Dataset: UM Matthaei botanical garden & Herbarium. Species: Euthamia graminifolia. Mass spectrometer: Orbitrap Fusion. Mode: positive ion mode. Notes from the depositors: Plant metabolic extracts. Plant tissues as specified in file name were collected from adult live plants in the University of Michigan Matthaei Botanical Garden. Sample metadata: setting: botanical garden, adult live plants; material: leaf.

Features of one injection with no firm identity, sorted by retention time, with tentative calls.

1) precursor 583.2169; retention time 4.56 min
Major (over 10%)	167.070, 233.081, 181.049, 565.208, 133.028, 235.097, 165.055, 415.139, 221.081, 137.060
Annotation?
Tentative composition C31H35O11+. Likely class: Furanoid lignans.
Peak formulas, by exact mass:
133.028 C8H5O2+
137.060 C8H9O2+
165.055 C9H9O3+
167.070 C9H11O3+
181.049 C9H9O4+
221.081 C12H13O4+
233.081 C13H13O4+
235.097 C13H15O4+
415.139 C22H23O8+
565.208 C31H33O10+

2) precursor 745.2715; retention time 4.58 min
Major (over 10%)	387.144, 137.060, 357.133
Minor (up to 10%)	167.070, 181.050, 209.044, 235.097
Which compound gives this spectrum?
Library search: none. Candidate ion formulas, none certain: C38H41N4O12+, score 0.17.

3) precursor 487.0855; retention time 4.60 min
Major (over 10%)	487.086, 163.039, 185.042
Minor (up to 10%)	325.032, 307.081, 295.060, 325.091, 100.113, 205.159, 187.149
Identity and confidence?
[M+Na]+ of C21H20O12; a weak lead is Hyperoside, O=c1c(OC2OC(CO)C(O)C(O)C2O)c(-c2ccc(O)c(O)c2)oc2cc(O)cc(O)c12 or something close to it. Likely class: Flavonoids. This scan alone may not settle the call.
Peak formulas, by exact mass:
185.042 C6H10NaO5+
295.060 C17H11O5+
307.081 C15H15O7+
325.032 C15H10NaO7+
487.086 C21H20NaO12+ (precursor)
Structure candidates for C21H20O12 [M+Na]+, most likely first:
Isoquercitroside, O=c1c(OC2OC(C(O)CO)C(O)C2O)c(-c2ccc(O)c(O)c2)oc2cc(O)cc(O)c12 (0.30)
Hyperoside, O=c1c(OC2OC(CO)C(O)C(O)C2O)c(-c2ccc(O)c(O)c2)oc2cc(O)cc(O)c12 (0.08)
O=c1c(OC2OC(CO)C(O)C(O)C2O)c(-c2cc(O)cc(O)c2)oc2cc(O)cc(O)c12 (0.05)
O=c1cc2oc(-c3ccc(O)c(O)c3)c(OC3OC(CO)C(O)C(O)C3O)c(O)c-2c(O)c1 (0.03)
O=c1c(-c2ccc(O)c(O)c2)coc2cc(O)c(OC3OC(CO)C(O)C(O)C3O)c(O)c12 (0.03)
something else (0.51)

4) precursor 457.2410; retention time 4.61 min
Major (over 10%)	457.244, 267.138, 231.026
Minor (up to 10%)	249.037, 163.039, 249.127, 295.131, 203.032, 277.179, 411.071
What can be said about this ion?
C21H38NaO9+; most likely C21H38O9 as [M+Na]+. No structure assigned. This scan alone may not settle the call.
Peak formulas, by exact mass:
249.127 C18H17O+
457.244 C21H38NaO9+ (precursor)

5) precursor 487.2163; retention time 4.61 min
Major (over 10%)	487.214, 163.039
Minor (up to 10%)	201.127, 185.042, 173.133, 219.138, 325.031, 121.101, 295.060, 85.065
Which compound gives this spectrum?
Tentative composition C21H36NaO11+. This scan alone may not settle the call.
Peak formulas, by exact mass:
85.065 C5H9O+
121.101 C9H13+
173.133 C13H17+
185.042 C6H10NaO5+
201.127 C14H17O+
219.138 C14H19O2+
487.214 C21H36NaO11+ (precursor)
Structure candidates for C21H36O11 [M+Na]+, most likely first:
C=CC(C)(CCC=C(C)CO)OC1OC(COC2OCC(O)C(O)C2O)C(O)C(O)C1O (0.08)
C=CC(C)(CCC=C(C)CO)OC1OC(COC2OCC(O)(CO)C2O)C(O)C(O)C1O (0.05)
something else (0.87)

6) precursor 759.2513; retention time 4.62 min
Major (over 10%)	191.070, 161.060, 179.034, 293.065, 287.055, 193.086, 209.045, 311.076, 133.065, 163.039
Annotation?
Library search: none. Candidate ion formulas, none certain: C37H43O17+, score 0.43.

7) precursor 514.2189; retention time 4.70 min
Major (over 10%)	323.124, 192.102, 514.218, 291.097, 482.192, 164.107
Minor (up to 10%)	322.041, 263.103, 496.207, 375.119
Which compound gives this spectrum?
Tentative composition C26H32N3O8+.
Peak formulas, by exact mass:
164.107 C10H14NO+
192.102 C11H14NO2+
263.103 C13H15N2O4+
291.097 C14H15N2O5+
323.124 C15H19N2O6+
375.119 C18H19N2O7+
482.192 C25H28N3O7+
496.207 C26H30N3O7+
514.218 C26H32N3O8+ (precursor)

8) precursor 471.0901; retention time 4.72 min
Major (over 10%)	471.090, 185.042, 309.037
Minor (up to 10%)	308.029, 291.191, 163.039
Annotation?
Likely Kaempferol-3-O-glucoside, O=c1c(OC2OC(CO)C(O)C(O)C2O)c(-c2ccc(O)cc2)oc2cc(O)cc(O)c12 or a close isomer (C21H20O11, [M+Na]+). Likely class: Flavonoids.
Peak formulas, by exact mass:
185.042 C6H10NaO5+
308.029 C15H9NaO6+•
309.037 C15H10NaO6+
471.090 C21H20NaO11+ (precursor)
Structure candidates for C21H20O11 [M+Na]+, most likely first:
Kaempferol-3-O-glucoside, O=c1c(OC2OC(CO)C(O)C(O)C2O)c(-c2ccc(O)cc2)oc2cc(O)cc(O)c12 (0.81)
kaempferol 3-O-glucofuranoside, O=c1c(OC2OC(C(O)CO)C(O)C2O)c(-c2ccc(O)cc2)oc2cc(O)cc(O)c12 (0.04)
something else (0.15)
